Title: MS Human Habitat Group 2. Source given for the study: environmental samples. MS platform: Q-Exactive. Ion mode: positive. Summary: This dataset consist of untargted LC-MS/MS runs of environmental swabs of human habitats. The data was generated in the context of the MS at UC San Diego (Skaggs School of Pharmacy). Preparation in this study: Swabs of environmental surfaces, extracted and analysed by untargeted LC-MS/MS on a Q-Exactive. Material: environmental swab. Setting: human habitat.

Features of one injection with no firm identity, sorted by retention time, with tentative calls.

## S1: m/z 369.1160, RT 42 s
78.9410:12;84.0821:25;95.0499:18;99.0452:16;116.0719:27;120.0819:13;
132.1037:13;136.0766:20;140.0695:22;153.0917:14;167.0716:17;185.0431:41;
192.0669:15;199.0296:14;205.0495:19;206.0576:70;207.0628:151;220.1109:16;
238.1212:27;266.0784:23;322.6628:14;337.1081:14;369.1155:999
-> Neutral losses: C6H10O5 to 207.0628. By mass alone: 153.0917 C9H13O2+, 136.0766 C8H10NO+, 95.0499 C6H7O+. No confident formula. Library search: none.

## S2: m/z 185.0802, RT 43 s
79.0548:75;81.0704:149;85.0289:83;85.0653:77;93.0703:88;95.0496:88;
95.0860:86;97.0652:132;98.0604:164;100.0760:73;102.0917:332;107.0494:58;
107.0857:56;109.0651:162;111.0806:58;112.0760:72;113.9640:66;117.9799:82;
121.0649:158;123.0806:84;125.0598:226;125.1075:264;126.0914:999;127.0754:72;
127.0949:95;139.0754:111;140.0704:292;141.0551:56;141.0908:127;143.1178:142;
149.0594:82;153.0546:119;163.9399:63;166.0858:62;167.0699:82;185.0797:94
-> Ion C9H13O4+, likely [M+H]+ of C9H12O4; structure open. Some main peaks are unassigned, so the spectrum may be mixed.

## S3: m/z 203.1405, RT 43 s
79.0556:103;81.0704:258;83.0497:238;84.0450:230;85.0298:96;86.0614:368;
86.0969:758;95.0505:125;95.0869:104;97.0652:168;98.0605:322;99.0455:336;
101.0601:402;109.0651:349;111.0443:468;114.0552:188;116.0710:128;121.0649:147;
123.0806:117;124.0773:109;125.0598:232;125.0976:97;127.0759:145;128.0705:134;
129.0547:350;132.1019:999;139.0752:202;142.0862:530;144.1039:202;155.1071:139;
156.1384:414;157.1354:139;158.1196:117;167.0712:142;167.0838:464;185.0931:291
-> Neutral losses: CH3NO to 158.1196, CH2O2 to 157.1354. By mass alone: 155.1071 C9H15O2+, 129.0547 C6H9O3+, 127.0759 C7H11O2+, 116.0710 C5H10NO2+, 114.0552 C5H8NO2+, 109.0651 C7H9O+, 101.0601 C5H9O2+, 98.0605 C5H8NO+, 97.0652 C6H9O+, 86.0969 C5H12N+, 84.0450 C4H6NO+, 83.0497 C5H7O+, 81.0704 C6H9+. Possible markers: 86.0969 (leucine or isoleucine immonium), 84.0450 (glutamate or glutamine fragment). No confident formula. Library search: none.

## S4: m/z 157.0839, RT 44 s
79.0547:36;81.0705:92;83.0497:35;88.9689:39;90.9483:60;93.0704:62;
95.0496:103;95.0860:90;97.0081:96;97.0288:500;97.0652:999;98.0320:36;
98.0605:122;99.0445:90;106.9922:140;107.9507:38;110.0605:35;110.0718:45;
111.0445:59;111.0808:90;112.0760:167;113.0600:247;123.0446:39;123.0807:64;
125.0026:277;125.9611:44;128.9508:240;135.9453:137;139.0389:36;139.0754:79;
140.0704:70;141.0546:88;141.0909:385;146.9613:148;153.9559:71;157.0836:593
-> Best ion formula, uncertain: C6H14NaO3+. This spectrum alone may not be enough to confirm it. Some main peaks are unassigned, so the spectrum may be mixed.

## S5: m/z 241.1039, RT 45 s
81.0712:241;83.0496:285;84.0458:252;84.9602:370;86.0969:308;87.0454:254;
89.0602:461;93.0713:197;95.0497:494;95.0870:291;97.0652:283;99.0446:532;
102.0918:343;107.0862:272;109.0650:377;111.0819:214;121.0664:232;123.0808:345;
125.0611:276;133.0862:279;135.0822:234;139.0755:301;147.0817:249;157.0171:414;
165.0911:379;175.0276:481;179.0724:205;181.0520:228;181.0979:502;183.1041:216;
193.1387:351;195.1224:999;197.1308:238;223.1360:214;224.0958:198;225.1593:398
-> By mass alone: 133.0862 C6H13O3+, 99.0446 C5H7O2+, 97.0652 C6H9O+, 89.0602 C4H9O2+, 83.0496 C5H7O+. Possible markers: 133.0862 (polyethylene glycol unit), 89.0602 (polyethylene glycol unit). No confident formula. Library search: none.

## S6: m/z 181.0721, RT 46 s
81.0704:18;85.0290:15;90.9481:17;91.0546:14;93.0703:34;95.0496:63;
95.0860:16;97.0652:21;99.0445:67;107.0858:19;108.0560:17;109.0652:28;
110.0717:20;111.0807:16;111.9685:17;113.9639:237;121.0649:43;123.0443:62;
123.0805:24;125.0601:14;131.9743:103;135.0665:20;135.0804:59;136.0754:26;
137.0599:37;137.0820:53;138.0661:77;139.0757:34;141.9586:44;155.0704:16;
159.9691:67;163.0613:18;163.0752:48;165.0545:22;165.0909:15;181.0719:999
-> Best ion formula, uncertain: C7H9N4O2+.

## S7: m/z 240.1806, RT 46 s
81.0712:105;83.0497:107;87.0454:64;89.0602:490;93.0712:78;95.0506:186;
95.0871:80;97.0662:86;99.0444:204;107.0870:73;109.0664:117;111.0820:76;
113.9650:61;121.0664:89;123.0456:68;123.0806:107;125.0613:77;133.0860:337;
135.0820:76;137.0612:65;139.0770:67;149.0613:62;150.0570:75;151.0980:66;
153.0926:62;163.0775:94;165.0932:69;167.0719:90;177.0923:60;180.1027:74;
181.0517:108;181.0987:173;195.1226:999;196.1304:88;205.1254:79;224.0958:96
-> Likely 3,6,9,12-Tetraoxatetradecan-1-ol, CCOCCOCCOCCOCCO (C10H22O5, [M+NH4]+). Class: Organooxygen compounds. A better scan would help confirm this. (p = 0.72).
Annotated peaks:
- 83.0497 C5H7O+ loss of C5H19NO4
- 89.0602 C4H9O2+ loss of C6H17NO3
- 99.0444 C5H7O2+ loss of C5H19NO3
- 195.1226 C8H19O5+ loss of C2H7N
Possible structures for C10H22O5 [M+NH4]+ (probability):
- 0.72 3,6,9,12-Tetraoxatetradecan-1-ol, CCOCCOCCOCCOCCO
- 0.28 not listed

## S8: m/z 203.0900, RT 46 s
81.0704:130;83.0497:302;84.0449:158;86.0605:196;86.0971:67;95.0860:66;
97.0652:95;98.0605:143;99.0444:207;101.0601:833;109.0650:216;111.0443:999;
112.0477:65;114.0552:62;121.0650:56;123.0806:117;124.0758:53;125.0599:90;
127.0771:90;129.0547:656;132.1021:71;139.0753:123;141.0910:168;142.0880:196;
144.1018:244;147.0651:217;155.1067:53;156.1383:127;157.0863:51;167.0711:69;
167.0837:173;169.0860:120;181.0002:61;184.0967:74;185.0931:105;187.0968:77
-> Neutral losses: CH2O2 + H2O to 139.0753. By mass alone: 157.0863 C8H13O3+, 125.0599 C7H9O2+, 124.0758 C7H10NO+, 111.0443 C6H7O2+, 109.0650 C7H9O+, 101.0601 C5H9O2+, 99.0444 C5H7O2+, 98.0605 C5H8NO+, 97.0652 C6H9O+, 95.0860 C7H11+, 86.0605 C4H8NO+, 84.0449 C4H6NO+, 83.0497 C5H7O+, 81.0704 C6H9+. Possible markers: 84.0449 (glutamate or glutamine fragment). No confident formula. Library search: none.

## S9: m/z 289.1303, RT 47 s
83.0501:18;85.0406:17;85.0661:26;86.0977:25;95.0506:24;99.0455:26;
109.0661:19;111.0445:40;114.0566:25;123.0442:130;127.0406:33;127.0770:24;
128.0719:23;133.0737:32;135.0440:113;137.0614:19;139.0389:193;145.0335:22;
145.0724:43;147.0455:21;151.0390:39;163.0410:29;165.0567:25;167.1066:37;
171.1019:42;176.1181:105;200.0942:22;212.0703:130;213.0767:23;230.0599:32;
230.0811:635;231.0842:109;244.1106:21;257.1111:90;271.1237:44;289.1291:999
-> Ion C14H17N4O3+, likely [M+H]+ of C14H16N4O3; structure open. (p = 0.76).
Annotated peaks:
- 111.0445 C6H7O2+ loss of C8H10N4O
- 123.0442 C7H7O2+ loss of C7H10N4O
- 135.0440 C8H7O2+ loss of C6H10N4O
- 139.0389 C7H7O3+ loss of C7H10N4
- 145.0724 C4H9N4O2+ loss of C10H8O
- 151.0390 C8H7O3+ loss of C6H10N4
- 167.1066 C10H15O2+ loss of C4H2N4O
- 176.1181 C10H14N3+ loss of C4H3NO3
- 212.0703 C13H10NO2+ loss of CH7N3O
- 230.0811 C13H12NO3+ loss of CH5N3
- 289.1291 C14H17N4O3+ (precursor)

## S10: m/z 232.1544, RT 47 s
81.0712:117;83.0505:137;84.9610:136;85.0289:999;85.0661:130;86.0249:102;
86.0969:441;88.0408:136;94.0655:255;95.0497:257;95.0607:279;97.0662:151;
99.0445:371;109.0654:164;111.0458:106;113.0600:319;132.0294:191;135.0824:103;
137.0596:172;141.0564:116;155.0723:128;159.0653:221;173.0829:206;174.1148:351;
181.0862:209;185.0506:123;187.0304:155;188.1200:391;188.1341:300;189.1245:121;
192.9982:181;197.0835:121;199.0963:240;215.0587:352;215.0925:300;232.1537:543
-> The ion is C11H22NO4+.

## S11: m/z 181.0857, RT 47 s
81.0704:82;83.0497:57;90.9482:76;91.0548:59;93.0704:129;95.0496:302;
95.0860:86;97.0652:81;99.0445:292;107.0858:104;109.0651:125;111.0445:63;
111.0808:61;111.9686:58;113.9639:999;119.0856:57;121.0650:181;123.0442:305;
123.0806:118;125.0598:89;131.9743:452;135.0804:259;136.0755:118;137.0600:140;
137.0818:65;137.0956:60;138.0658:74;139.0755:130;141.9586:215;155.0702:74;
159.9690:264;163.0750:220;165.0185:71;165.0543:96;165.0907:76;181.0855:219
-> Best ion formula, uncertain: C10H13O3+. (p = 0.67).
Annotated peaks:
- 81.0704 C6H9+ loss of C4H4O3
- 83.0497 C5H7O+ loss of C5H6O2
- 91.0548 C7H7+ loss of C3H6O3
- 93.0704 C7H9+ loss of C3H4O3
- 95.0496 C6H7O+ loss of C4H6O2
- 95.0860 C7H11+ loss of C3H2O3
- 97.0652 C6H9O+ loss of C4H4O2
- 99.0445 C5H7O2+ loss of C5H6O
- 107.0858 C8H11+ loss of C2H2O3
- 109.0651 C7H9O+ loss of C3H4O2
- 111.0445 C6H7O2+ loss of C4H6O
- 111.0808 C7H11O+ loss of C3H2O2
- 119.0856 C9H11+ loss of CH2O3
- 121.0650 C8H9O+ loss of C2H4O2
- 123.0442 C7H7O2+ loss of C3H6O
- 125.0598 C7H9O2+ loss of C3H4O
- 137.0600 C8H9O2+ loss of C2H4O
- 137.0956 C9H13O+ loss of CO2
- 139.0755 C8H11O2+ loss of C2H2O
- 155.0702 C8H11O3+ loss of C2H2
- 163.0750 C10H11O2+ loss of H2O
- 165.0543 C9H9O3+ loss of CH4
- 181.0855 C10H13O3+ (precursor)

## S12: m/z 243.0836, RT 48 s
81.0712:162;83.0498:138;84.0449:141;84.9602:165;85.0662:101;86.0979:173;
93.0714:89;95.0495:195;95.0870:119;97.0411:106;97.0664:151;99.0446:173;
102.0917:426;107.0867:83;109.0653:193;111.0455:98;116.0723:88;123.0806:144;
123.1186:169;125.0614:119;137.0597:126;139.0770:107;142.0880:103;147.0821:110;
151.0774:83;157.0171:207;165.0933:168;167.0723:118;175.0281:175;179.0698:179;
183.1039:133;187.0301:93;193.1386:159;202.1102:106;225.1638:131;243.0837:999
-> By mass alone: 99.0446 C5H7O2+, 83.0498 C5H7O+. No confident formula. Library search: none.

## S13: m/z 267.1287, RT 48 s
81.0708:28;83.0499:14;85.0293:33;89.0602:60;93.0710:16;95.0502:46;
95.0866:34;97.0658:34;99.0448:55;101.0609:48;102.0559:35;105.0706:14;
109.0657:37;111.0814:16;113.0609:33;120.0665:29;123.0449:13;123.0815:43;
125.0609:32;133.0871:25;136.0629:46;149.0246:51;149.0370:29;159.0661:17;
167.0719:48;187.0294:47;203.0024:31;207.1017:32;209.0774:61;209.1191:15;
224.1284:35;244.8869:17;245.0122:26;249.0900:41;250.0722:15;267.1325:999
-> By mass alone: 109.0657 C7H9O+. No confident formula. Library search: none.

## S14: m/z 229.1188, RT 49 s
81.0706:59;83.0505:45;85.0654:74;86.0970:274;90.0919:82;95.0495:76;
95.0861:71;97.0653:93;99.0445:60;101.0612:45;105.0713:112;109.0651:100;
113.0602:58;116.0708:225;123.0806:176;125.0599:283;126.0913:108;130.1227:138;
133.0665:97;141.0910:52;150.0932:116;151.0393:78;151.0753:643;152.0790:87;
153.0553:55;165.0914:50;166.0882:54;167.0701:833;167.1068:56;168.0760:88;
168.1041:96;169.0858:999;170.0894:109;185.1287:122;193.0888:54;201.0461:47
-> Ion C10H17N2O4+, likely [M+H]+ of C10H16N2O4; structure open. (p = 0.82).
Annotated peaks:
- 81.0706 C6H9+ loss of C4H8N2O4
- 85.0654 C5H9O+ loss of C5H8N2O3
- 86.0970 C5H12N+ loss of C5H5NO4
- 90.0919 C4H12NO+ loss of C6H5NO3
- 95.0495 C6H7O+ loss of C4H10N2O3
- 95.0861 C7H11+ loss of C3H6N2O4
- 97.0653 C6H9O+ loss of C4H8N2O3
- 99.0445 C5H7O2+ loss of C5H10N2O2
- 109.0651 C7H9O+ loss of C3H8N2O3
- 113.0602 C6H9O2+ loss of C4H8N2O2
- 116.0708 C5H10NO2+ loss of C5H7NO2
- 125.0599 C7H9O2+ loss of C3H8N2O2
- 126.0913 C7H12NO+ loss of C3H5NO3
- 130.1227 C7H16NO+ loss of C3HNO3
- 141.0910 C8H13O2+ loss of C2H4N2O2
- 151.0393 C8H7O3+ loss of C2H10N2O
- 151.0753 C9H11O2+ loss of CH6N2O2
- 153.0553 C8H9O3+ loss of C2H8N2O
- 167.0701 C9H11O3+ loss of CH6N2O
- 169.0858 C9H13O3+ loss of CH4N2O
- 185.1287 C9H17N2O2+ loss of CO2

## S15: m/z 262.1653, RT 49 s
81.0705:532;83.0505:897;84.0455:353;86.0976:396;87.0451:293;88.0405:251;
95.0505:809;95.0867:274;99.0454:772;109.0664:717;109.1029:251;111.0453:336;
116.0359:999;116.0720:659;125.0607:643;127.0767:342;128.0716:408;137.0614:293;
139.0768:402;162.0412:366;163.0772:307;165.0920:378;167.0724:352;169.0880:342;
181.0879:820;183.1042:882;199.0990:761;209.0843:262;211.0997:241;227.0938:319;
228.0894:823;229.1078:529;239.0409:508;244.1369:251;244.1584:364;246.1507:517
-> Best ion formula, uncertain: C12H24NO5+.

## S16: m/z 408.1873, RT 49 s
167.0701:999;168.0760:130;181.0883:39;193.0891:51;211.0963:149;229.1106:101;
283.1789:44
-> Tentatively COc1cc(CC(O)CO)cc(OC)c1OC1OC(CO)C(O)C(O)C1O or a related isomer (C17H26O10, [M+NH4]+). (p = 0.53).
Annotated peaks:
- 167.0701 C9H11O3+
- 211.0963 C11H15O4+ loss of C6H15NO6
- 229.1106 C14H15NO2+•
Possible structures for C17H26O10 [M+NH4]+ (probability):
- 0.53 COc1cc(CC(O)CO)cc(OC)c1OC1OC(CO)C(O)C(O)C1O
- 0.10 Todatriol glucoside, COc1cc(CC(O)COC2OC(CO)C(O)C(O)C2O)cc(O)c1OC
- 0.06 COc1cc(CC(O)COC2OC(CO)C(O)C(O)C2O)cc(OC)c1O
- 0.31 not listed
